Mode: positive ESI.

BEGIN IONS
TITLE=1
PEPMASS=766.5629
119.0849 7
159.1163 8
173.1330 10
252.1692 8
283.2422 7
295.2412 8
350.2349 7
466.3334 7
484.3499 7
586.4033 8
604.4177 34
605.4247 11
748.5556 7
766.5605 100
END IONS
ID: Small ions: 159.1163 C12H15+, 119.0849 C9H11+. No formula scored well. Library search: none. Retention time: 10.5 min.

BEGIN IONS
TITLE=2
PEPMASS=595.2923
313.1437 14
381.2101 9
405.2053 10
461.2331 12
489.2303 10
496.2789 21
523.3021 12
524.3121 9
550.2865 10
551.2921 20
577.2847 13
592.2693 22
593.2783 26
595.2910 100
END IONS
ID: Likely formula C35H38N4O5 ([M+H]+, ion C35H39N4O5+). This scan alone may not settle the call. Retention time: 10.5 min.
Annotated peaks: m/z 595.2910 C35H39N4O5+ precursor; m/z 523.3021 C33H39N4O2+ (C2O3 lost); m/z 496.2789 C31H36N4O2+•; m/z 489.2303 C33H31NO3+•; m/z 381.2101 C18H29N4O5+

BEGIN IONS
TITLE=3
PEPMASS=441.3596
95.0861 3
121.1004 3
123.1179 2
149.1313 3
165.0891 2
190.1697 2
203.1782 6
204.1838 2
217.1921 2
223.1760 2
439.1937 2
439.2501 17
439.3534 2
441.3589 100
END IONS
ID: Small ions: 149.1313 C11H17+, 121.1004 C9H13+. No formula scored well. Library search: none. Retention time: 10.6 min.

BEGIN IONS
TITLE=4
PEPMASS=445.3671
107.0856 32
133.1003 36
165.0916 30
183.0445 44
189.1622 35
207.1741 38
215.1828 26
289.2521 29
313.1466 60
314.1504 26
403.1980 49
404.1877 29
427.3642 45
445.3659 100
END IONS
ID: Ion formula probably C29H49O3+. Much of the strong signal is not assigned to this ion. Retention time: 10.4 min.

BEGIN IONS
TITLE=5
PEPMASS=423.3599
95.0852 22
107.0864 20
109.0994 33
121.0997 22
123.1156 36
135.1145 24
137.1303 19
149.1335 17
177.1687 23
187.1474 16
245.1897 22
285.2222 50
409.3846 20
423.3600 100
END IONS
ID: The ion is C30H47O+. This scan alone may not settle the call. Retention time: 10.5 min.

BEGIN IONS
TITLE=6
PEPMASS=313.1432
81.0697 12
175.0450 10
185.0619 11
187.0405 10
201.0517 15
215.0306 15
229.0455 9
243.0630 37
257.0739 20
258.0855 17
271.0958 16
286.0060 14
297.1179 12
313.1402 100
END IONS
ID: Mass differences fit C3H6 to 271.0958. Small ions: 81.0697 C6H9+. No formula scored well. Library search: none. Retention time: 10.4 min.

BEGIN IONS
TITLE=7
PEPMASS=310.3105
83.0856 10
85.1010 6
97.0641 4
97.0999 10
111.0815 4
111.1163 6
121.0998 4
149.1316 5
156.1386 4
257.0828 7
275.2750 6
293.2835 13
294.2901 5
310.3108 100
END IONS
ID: The ion is C20H40NO+. Retention time: 10.3 min.
Annotated peaks: m/z 310.3108 C20H40NO+ precursor; m/z 293.2835 C20H37O+ (NH3 lost); m/z 156.1386 C9H18NO+; m/z 149.1316 C11H17+; m/z 121.0998 C9H13+; m/z 111.1163 C8H15+; m/z 97.0999 C7H13+; m/z 97.0641 C6H9O+; m/z 85.1010 C6H13+; m/z 83.0856 C6H11+

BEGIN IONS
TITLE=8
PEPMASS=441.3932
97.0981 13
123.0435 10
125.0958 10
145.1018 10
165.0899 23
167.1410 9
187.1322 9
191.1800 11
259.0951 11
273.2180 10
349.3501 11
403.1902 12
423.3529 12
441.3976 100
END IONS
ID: Small ions: 125.0958 C8H13O+. No formula scored well. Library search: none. Retention time: 10.3 min.

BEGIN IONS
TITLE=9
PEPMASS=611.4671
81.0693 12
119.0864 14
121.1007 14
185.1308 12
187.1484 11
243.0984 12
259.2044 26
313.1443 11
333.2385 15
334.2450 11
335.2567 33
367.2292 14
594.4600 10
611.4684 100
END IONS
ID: Ion formula probably C39H63O5+. Retention time: 10.3 min.

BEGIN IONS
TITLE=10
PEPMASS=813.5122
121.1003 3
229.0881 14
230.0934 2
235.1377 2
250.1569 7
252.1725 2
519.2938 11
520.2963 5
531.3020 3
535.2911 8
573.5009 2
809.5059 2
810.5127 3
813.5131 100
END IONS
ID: Ion formula probably C45H74NaO11+. This scan alone may not settle the call. Retention time: 10.3 min.

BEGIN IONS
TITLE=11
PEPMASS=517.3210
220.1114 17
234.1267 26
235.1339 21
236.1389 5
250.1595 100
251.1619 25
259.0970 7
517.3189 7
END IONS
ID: Ion formula probably C36H41N2O+. This scan alone may not settle the call. Retention time: 10.5 min.
Annotated peaks: m/z 517.3189 C36H41N2O+ precursor; m/z 250.1595 C18H20N+; m/z 235.1339 C17H17N+•; m/z 234.1267 C17H16N+; m/z 220.1114 C16H14N+

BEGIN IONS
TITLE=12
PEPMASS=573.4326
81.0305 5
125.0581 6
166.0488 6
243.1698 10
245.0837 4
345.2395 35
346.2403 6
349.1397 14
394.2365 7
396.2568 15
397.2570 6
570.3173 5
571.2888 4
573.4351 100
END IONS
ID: Ion formula probably C30H62NaO8+. Another ion of the same compound would help confirm this. Retention time: 10.5 min.

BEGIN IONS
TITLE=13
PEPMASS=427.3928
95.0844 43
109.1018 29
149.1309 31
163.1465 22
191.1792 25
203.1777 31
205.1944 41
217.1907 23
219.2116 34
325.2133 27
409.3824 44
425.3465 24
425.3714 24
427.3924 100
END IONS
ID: Likely formula C30H50O ([M+H]+, ion C30H51O+). Retention time: 10.5 min.

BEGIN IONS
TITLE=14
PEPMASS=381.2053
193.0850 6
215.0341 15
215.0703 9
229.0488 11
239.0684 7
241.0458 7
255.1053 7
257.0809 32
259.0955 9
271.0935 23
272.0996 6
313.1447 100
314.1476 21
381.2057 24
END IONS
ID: Ion formula probably C24H29O4+. This scan alone may not settle the call. Retention time: 10.5 min.

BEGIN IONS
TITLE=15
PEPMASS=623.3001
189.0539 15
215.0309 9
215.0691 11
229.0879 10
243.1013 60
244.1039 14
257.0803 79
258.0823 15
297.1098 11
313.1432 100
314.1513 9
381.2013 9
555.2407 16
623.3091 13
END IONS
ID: Ion formula probably C39H43O7+. Retention time: 10.3 min.
Annotated peaks: m/z 313.1432 C19H21O4+; m/z 297.1098 C18H17O4+; m/z 257.0803 C15H13O4+; m/z 243.1013 C15H15O3+; m/z 215.0691 C13H11O3+; m/z 189.0539 C11H9O3+

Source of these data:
Organism or sample type: Citrus sinensis
Acquired on: maXis 4G
Preparation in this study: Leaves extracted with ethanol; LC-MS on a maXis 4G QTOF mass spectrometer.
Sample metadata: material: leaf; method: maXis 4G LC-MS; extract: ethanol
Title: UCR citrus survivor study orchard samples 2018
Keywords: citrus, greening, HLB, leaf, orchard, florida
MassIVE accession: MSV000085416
